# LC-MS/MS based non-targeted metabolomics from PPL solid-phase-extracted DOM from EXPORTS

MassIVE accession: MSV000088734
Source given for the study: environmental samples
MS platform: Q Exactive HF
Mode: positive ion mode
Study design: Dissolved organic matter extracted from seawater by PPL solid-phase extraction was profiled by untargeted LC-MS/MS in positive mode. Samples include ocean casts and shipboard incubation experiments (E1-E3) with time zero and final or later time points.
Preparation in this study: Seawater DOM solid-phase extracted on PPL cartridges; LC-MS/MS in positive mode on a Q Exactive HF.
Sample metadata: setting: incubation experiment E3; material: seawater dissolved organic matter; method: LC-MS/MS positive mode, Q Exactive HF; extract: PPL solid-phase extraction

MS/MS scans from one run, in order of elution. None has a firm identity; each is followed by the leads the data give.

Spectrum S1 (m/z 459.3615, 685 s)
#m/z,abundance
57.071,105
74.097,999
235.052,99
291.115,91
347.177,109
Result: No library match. Candidate ion formulas, none certain: C25H51N2O3S+ 0.11. Low-mass fragments fit 74.097 C4H12N+.

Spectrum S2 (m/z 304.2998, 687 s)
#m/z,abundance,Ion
57.071,41,C4H9+
58.066,76,C3H8N+
62.982,17,
71.086,23,C5H11+
80.050,312,C5H6N+
80.948,19,
91.055,241,C7H7+
129.988,30,
212.238,110,C14H30N+ loss of C7H8
304.300,999,precursor
Result: Likely Benzododecinium, CCCCCCCCCCCC[N+](C)(C)Cc1ccccc1 or a close isomer (C21H38N, [M]+). Confidence 0.71.
Ranked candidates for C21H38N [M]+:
Benzododecinium, CCCCCCCCCCCC[N+](C)(C)Cc1ccccc1, p=0.71
Cetylpyridinium, CCCCCCCCCCCCCCCC[n+]1ccccc1, p=0.06
other, p=0.23

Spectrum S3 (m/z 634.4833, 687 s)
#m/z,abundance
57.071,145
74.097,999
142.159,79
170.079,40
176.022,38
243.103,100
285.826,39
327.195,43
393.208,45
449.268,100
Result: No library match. Formula: undetermined. Low-mass fragments fit 142.159 C9H20N+, 74.097 C4H12N+.

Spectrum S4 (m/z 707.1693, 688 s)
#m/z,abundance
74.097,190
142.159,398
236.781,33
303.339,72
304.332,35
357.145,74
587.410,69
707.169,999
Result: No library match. Formula: undetermined. Low-mass fragments fit 142.159 C9H20N+, 74.097 C4H12N+.

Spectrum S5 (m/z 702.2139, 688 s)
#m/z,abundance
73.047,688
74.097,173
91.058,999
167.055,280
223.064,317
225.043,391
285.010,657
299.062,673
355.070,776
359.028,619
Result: Reads as siloxane background ion. Confidence 0.95.

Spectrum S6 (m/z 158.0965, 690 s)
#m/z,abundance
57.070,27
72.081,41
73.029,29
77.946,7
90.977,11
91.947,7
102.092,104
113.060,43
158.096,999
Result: Best ion formula, uncertain: C11H12N+. Possibly formed in the source.

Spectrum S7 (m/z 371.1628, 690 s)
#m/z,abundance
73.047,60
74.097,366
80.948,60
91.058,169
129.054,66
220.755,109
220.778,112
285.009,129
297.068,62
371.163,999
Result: Likely magnesium adduct ion: MgC10H27N4O9+. This scan alone may not settle the call. Confidence 0.93.

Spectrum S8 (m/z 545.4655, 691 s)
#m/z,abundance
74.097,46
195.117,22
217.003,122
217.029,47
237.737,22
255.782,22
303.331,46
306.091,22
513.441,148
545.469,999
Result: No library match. Formula: undetermined. Losses from the precursor: CH4O to 513.441. Low-mass fragments fit 74.097 C4H12N+.
